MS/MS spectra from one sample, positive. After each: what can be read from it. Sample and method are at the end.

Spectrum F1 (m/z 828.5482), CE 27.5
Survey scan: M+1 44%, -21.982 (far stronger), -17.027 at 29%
peak(86.0969, 53) [C5H12N+] peak(90.0068, 13) peak(91.9514, 60) peak(146.9829, 58) [C2H5NaO4P+] peak(156.9891, 14) peak(184.0740, 70) peak(272.2131, 15) peak(414.7318, 14) peak(645.4876, 100)
Annotation: Best ion formula, uncertain: C46H80NNaO8P+. (p = 0.63). Eluted at 595 s.

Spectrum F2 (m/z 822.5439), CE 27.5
peak(86.0967, 4) [C5H12N+] peak(184.0740, 100)
Annotation: A weak lead: PC 36:3, C44H82NO8P, [M+K]+. Another ion of the same compound would help confirm this. (p = 0.68) The spectrum may be mixed. Eluted at 595 s.

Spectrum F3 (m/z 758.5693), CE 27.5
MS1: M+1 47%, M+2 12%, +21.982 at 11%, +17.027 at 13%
peak(86.0967, 4) peak(184.0740, 100) [C5H15NO4P+]
Annotation: Likely formula C42H80NO8P ([M+H]+, ion C42H81NO8P+). Class: Glycerophospholipids. (p = 0.82). Eluted at 598 s.

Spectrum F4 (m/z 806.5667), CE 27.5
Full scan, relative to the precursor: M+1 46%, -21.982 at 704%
peak(57.0704, 2) peak(71.0734, 2) peak(81.0703, 3) peak(85.1016, 3) peak(86.0967, 32) [C5H12N+] peak(91.9490, 4) peak(95.0862, 3) peak(146.9822, 83) [C2H5NaO4P+] peak(184.0739, 100) peak(491.2497, 2) peak(601.5209, 19) peak(623.5029, 56) peak(747.4944, 8) [C41H73NaO8P+ loss of C3H9N] peak(806.5656, 3) [C44H82NNaO8P+ precursor]
Annotation: Best ion formula, uncertain: C44H82NNaO8P+. Class: Glycerophospholipids. (p = 0.60). Eluted at 598 s.

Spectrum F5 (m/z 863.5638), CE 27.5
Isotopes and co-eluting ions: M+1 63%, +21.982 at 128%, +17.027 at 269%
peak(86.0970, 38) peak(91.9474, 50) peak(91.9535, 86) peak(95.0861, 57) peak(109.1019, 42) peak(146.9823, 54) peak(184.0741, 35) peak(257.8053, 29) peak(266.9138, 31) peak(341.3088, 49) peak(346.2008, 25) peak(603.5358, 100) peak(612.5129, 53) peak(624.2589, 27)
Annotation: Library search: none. No confident formula. By mass alone: 109.1019 C8H13+, 95.0861 C7H11+, 86.0970 C5H12N+. Eluted at 598 s.

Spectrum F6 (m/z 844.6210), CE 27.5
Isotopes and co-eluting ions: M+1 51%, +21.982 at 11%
peak(86.0967, 11) [C5H12N+] peak(91.9492, 3) peak(146.9823, 14) peak(184.0740, 100) [C5H15NO4P+] peak(593.5312, 2) peak(661.5188, 11)
Annotation: Likely formula C50H86NO7P ([M+H]+, ion C50H87NO7P+). (p = 0.88). Eluted at 598 s.

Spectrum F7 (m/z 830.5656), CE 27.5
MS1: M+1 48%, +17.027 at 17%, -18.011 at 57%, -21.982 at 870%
peak(86.0967, 53) [C5H12N+] peak(91.9535, 15) peak(146.9823, 100) [C2H5NaO4P+] peak(184.0738, 32) peak(191.9082, 5) peak(225.8695, 5) peak(467.0550, 6) peak(531.2580, 6) peak(576.1057, 5) peak(597.7914, 6) peak(625.5257, 9) peak(646.5524, 10) peak(647.4891, 98) peak(771.5496, 12)
Annotation: Likely formula C46H82NO8P ([M+Na]+, ion C46H82NNaO8P+). Class: Glycerophospholipids. (p = 0.89). Eluted at 599 s.

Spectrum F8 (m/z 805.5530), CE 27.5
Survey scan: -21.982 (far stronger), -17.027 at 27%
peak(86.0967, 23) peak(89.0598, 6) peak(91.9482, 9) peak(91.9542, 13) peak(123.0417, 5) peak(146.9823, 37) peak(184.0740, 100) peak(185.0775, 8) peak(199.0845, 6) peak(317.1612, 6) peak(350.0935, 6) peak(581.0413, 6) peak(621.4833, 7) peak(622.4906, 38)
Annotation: Probably PC 38:7, C46H78NO8P, as [M+H]+. What was isolated is the M+1 isotope of that ion. (p = 0.86). Eluted at 599 s.

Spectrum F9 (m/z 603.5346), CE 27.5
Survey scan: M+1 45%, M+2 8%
peak(57.0703, 55) [C4H9+] peak(67.0546, 61) [C5H7+] peak(69.0702, 28) [C5H9+] peak(71.0858, 60) [C5H11+] peak(81.0701, 95) [C6H9+] peak(83.0858, 33) [C6H11+] peak(85.1015, 33) [C6H13+] peak(93.0703, 17) [C7H9+] peak(95.0859, 100) [C7H11+] peak(97.1016, 31) [C7H13+] peak(107.0858, 17) [C8H11+] peak(109.1016, 52) [C8H13+] peak(123.1173, 41) [C9H15+] peak(603.5369, 66) [C39H71O4+ precursor]
Annotation: Likely formula C39H72O5 ([M+H-H2O]+, ion C39H71O4+). Class: Glycerolipids. (p = 0.86). Eluted at 601 s.

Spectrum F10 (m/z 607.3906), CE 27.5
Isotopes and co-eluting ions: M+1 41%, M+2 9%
peak(55.0296, 5) peak(57.0706, 4) peak(91.9516, 3) peak(327.0800, 2) peak(383.1418, 10) [C22H24O4P+] peak(439.2044, 44) [C26H32O4P+] peak(495.2674, 100) [C30H40O4P+] peak(551.3295, 16) [C34H48O4P+ loss of C4H8]
Annotation: Likely formula C38H55O4P ([M+H]+, ion C38H56O4P+). Class: Organic phosphoric acids and derivatives. (p = 0.88). Eluted at 601 s.
Candidates for C38H55O4P [M+H]+, with the chance of each: CC(C)(C)c1ccc(OP(=O)(Oc2ccc(C(C)(C)C)cc2C(C)(C)C)Oc2ccc(C(C)(C)C)cc2C(C)(C)C)cc1 (in silico) 0.16; (2-tert-butylphenyl) bis(2,4-ditert-butylphenyl) phosphate, CC(C)(C)c1ccc(OP(=O)(Oc2ccccc2C(C)(C)C)Oc2ccc(C(C)(C)C)cc2C(C)(C)C)c(C(C)(C)C)c1 0.04; other 0.80

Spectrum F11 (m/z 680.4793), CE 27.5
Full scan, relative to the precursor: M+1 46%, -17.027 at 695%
peak(91.9495, 57) peak(387.7001, 23) peak(467.5102, 17) peak(495.2661, 100) [C30H40O4P+] peak(551.3331, 100) [C34H48O4P+] peak(607.3969, 29) [C38H56O4P+ loss of C4H11N]
Annotation: [M+NH4]+ of C42H63O4P; a weak lead is Tris(2,4-di-tert-butylphenyl)phosphate, CC(C)(C)c1ccc(OP(=O)(Oc2ccc(C(C)(C)C)cc2C(C)(C)C)Oc2ccc(C(C)(C)C)cc2C(C)(C)C)c(C(C)(C)C)c1 or something close to it. Class: Organic phosphoric acids and derivatives. (p = 0.68). Eluted at 601 s.
Candidates for C42H63O4P [M+NH4]+, with the chance of each: Tris(2,4-di-tert-butylphenyl)phosphate, CC(C)(C)c1ccc(OP(=O)(Oc2ccc(C(C)(C)C)cc2C(C)(C)C)Oc2ccc(C(C)(C)C)cc2C(C)(C)C)c(C(C)(C)C)c1 0.46; tris(3,5-ditert-butylphenyl) phosphate, CC(C)(C)c1cc(OP(=O)(Oc2cc(C(C)(C)C)cc(C(C)(C)C)c2)Oc2cc(C(C)(C)C)cc(C(C)(C)C)c2)cc(C(C)(C)C)c1 0.07; tris(3,4-ditert-butylphenyl) phosphate, CC(C)(C)c1ccc(OP(=O)(Oc2ccc(C(C)(C)C)c(C(C)(C)C)c2)Oc2ccc(C(C)(C)C)c(C(C)(C)C)c2)cc1C(C)(C)C 0.04; tris(2,5-ditert-butylphenyl) phosphate, CC(C)(C)c1ccc(C(C)(C)C)c(OP(=O)(Oc2cc(C(C)(C)C)ccc2C(C)(C)C)Oc2cc(C(C)(C)C)ccc2C(C)(C)C)c1 0.04; other 0.39

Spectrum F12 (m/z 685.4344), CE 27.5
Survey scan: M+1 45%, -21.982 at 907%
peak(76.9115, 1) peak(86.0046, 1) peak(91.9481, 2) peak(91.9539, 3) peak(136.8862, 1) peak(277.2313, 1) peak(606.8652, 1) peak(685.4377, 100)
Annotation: Best ion formula, uncertain: C42H63NaO4P+. Another ion of the same compound would help confirm this. Eluted at 601 s.

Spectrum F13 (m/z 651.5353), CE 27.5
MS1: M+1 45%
peak(57.0704, 100) [C4H9+] peak(67.0545, 75) [C5H7+] peak(71.0858, 99) [C5H11+] peak(79.0545, 50) [C6H7+] peak(81.0701, 78) [C6H9+] peak(83.0858, 44) [C6H11+] peak(85.1014, 58) [C6H13+] peak(91.0546, 71) [C7H7+] peak(93.0702, 70) [C7H9+] peak(95.0859, 92) [C7H11+] peak(105.0701, 47) [C8H9+] peak(109.1015, 49) [C8H13+] peak(119.0861, 50) [C9H11+] peak(131.0859, 58) [C10H11+]
Annotation: Best ion formula, uncertain: C43H71O4+. Eluted at 602 s.

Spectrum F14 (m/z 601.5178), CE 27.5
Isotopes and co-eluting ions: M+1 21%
peak(57.0706, 35) [C4H9+] peak(69.0704, 30) [C5H9+] peak(71.0857, 30) [C5H11+] peak(81.0703, 50) [C6H9+] peak(83.0858, 26) [C6H11+] peak(85.1015, 36) [C6H13+] peak(91.9502, 100) peak(93.0703, 25) [C7H9+] peak(95.0857, 44) [C7H11+] peak(109.1020, 30) [C8H13+] peak(230.7667, 25) peak(453.2242, 23) peak(549.8940, 24) peak(551.1675, 24)
Annotation: The ion is C39H69O4+. This scan alone may not settle the call. (p = 0.97). Eluted at 602 s.

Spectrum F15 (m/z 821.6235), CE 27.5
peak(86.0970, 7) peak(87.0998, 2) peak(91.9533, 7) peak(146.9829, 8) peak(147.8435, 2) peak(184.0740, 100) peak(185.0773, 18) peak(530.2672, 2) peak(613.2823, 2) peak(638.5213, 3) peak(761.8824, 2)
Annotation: Probably PC O-40:6, C48H86NO7P, as [M+H]+. What was isolated is the M+1 isotope of that ion. (p = 0.78). Eluted at 602 s.

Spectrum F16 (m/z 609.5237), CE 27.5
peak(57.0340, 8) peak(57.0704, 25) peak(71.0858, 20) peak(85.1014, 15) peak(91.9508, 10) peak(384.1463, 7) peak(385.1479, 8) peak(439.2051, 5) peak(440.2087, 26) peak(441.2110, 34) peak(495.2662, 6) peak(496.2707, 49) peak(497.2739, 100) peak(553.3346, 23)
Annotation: Best ion formula, uncertain: C41H69O3+. Another ion of the same compound would help confirm this. Much of the strong signal is not assigned to this ion. The spectrum may be mixed. Eluted at 604 s.

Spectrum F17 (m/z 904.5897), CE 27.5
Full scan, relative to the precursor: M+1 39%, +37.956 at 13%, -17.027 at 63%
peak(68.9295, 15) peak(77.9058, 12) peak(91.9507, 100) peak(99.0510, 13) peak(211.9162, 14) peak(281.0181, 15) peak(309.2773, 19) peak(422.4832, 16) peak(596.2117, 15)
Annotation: Best ion formula, uncertain: C47H87NO13P+. Another ion of the same compound would help confirm this. Much of the strong signal is not assigned to this ion. Eluted at 604 s.

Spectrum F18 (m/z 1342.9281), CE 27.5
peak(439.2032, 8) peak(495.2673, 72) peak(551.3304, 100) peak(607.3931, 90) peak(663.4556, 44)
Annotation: The ion is C84H130NO8P2+. Another ion of the same compound would help confirm this. Much of the strong signal is not assigned to this ion. Eluted at 604 s.

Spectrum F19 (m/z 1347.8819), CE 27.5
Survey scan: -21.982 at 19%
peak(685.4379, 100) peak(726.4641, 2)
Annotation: The ion is C84H126NaO8P2+. Another ion of the same compound would help confirm this. Much of the strong signal is not assigned to this ion. Eluted at 604 s.

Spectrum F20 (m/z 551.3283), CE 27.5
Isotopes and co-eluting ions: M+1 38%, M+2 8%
peak(55.0294, 5) peak(57.0704, 9) [C4H9+] peak(91.9512, 29) peak(160.9582, 4) peak(187.9621, 4) peak(216.9491, 4) peak(235.9563, 4) peak(327.0788, 11) [C18H16O4P+] peak(383.1426, 39) [C22H24O4P+] peak(437.1053, 4) peak(439.1481, 6) peak(439.2048, 92) [C26H32O4P+] peak(495.2679, 100) [C30H40O4P+ loss of C4H8]
Annotation: Tentatively bis(2,4-ditert-butylphenyl) phenyl phosphate, CC(C)(C)c1ccc(OP(=O)(Oc2ccccc2)Oc2ccc(C(C)(C)C)cc2C(C)(C)C)c(C(C)(C)C)c1 (C34H47O4P, [M+H]+). Class: Organic phosphoric acids and derivatives. (p = 0.53). Eluted at 604 s.
Candidates for C34H47O4P [M+H]+, with the chance of each: bis(2,4-ditert-butylphenyl) phenyl phosphate, CC(C)(C)c1ccc(OP(=O)(Oc2ccccc2)Oc2ccc(C(C)(C)C)cc2C(C)(C)C)c(C(C)(C)C)c1 0.53; other 0.47

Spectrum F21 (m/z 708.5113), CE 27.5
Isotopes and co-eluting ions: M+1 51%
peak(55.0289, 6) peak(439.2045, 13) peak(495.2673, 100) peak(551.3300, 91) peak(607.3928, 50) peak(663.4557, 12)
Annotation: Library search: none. No confident formula. Neutral losses: C2H7N to 663.4557. By mass alone: 55.0289 C2H3N2+. Eluted at 604 s.

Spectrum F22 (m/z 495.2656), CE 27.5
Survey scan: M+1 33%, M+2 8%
peak(57.0704, 15) [C4H9+] peak(91.9482, 17) peak(91.9544, 31) peak(172.1808, 10) peak(214.0127, 8) peak(327.0791, 42) [C18H16O4P+] peak(383.1065, 8) peak(383.1432, 85) [C22H24O4P+] peak(394.2962, 10) peak(438.7371, 8) peak(439.2051, 100) [C26H32O4P+ loss of C4H8] peak(495.2671, 50) [C30H40O4P+ precursor]
Annotation: Likely formula C30H39O4P ([M+H]+, ion C30H40O4P+). (p = 0.87). Eluted at 605 s.
Candidates for C30H39O4P [M+H]+, with the chance of each: tris(4-tert-butylphenyl) phosphate, CC(C)(C)c1ccc(OP(=O)(Oc2ccc(C(C)(C)C)cc2)Oc2ccc(C(C)(C)C)cc2)cc1 0.23; Tris(tert-butylphenyl) phosphate, CC(C)(C)c1ccccc1OP(=O)(Oc1ccccc1C(C)(C)C)Oc1ccccc1C(C)(C)C 0.08; other 0.69

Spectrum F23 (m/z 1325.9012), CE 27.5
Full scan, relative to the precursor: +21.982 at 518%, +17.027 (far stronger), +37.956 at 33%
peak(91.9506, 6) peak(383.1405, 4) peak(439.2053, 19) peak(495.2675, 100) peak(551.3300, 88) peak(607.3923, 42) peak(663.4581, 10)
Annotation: The ion is C84H127O8P2+. Another ion of the same compound would help confirm this. Much of the strong signal is not assigned to this ion. Eluted at 605 s.

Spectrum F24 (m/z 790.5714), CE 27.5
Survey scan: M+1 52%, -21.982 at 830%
peak(57.0340, 20) [C3H5O+] peak(57.0704, 40) [C4H9+] peak(71.0858, 43) [C5H11+] peak(85.1015, 33) [C6H13+] peak(86.0967, 71) [C5H12N+] peak(91.9509, 5) peak(95.0858, 2) peak(99.1171, 5) [C7H15+] peak(146.9822, 100) [C2H5NaO4P+] peak(184.0737, 8) peak(585.5260, 22) peak(607.5079, 73) peak(731.5010, 72) [C41H73NaO7P+ loss of C3H9N] peak(790.5755, 7) [C44H82NNaO7P+ precursor]
Annotation: Likely formula C44H82NO7P ([M+Na]+, ion C44H82NNaO7P+). (p = 0.77). Eluted at 605 s.

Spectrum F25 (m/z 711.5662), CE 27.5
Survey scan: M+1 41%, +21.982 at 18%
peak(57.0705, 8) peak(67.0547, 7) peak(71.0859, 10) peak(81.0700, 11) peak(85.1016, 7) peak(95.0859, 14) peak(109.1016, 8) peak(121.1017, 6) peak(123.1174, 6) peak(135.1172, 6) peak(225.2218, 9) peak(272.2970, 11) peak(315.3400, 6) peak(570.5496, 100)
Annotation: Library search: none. Ranked ion formulas (unconfirmed): C44H75N2O5+, score 0.11. Neutral losses: C2H8NO4P to 570.5496. By mass alone: 135.1172 C10H15+, 123.1174 C9H15+, 121.1017 C9H13+, 109.1016 C8H13+, 95.0859 C7H11+, 85.1016 C6H13+, 81.0700 C6H9+, 71.0859 C5H11+, 67.0547 C5H7+, 57.0705 C4H9+. Eluted at 605 s.

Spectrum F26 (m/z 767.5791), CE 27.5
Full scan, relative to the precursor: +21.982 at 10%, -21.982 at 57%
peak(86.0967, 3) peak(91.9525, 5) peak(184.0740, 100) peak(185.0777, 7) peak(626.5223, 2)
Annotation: The ion is C44H81NO7P+. What was isolated is the M+1 isotope of that ion. (p = 0.98). Eluted at 607 s.

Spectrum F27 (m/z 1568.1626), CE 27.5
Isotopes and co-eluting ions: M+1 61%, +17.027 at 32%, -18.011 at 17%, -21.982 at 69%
peak(146.9815, 11) [C3HNO6+•] peak(184.0739, 100) [C5H15NO4P+] peak(185.0770, 8) peak(215.7062, 3) peak(316.0645, 3) peak(611.5072, 8) peak(612.5089, 12) peak(650.5527, 4) peak(735.4920, 4) peak(736.5001, 5) peak(795.5695, 5)
Annotation: Probably PC O-36:4;O, C44H82NO8P, as [2M+H]+. Another ion of the same compound would help confirm this. (p = 0.75). Eluted at 607 s.

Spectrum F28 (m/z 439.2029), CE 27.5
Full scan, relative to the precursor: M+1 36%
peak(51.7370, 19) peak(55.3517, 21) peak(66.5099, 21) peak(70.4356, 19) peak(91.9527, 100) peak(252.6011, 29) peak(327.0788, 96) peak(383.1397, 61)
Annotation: Best ion formula, uncertain: C26H32O4P+. Much of the strong signal is not assigned to this ion. Eluted at 608 s.

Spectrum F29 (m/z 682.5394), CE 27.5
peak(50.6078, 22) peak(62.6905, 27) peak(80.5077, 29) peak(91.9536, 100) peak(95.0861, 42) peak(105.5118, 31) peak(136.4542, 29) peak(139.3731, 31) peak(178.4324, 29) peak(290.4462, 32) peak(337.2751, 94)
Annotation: Best ion formula, uncertain: C43H72NO5+. Much of the strong signal is not assigned to this ion. The spectrum may be mixed. Eluted at 608 s.

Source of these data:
Source: Mus musculus
MS platform: Thermo Q Exactive Orbitrap
Study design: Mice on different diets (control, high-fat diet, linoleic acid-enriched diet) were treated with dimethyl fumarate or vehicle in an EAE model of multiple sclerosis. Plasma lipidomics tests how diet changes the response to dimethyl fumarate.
Treatment: vehicle
Material: blood plasma
Medium: control diet
Sample metadata: chromatography: Reversed phase; Thermo Acclaim C30 (150 x 2.1mm,3um); sample source: Plasma
Study: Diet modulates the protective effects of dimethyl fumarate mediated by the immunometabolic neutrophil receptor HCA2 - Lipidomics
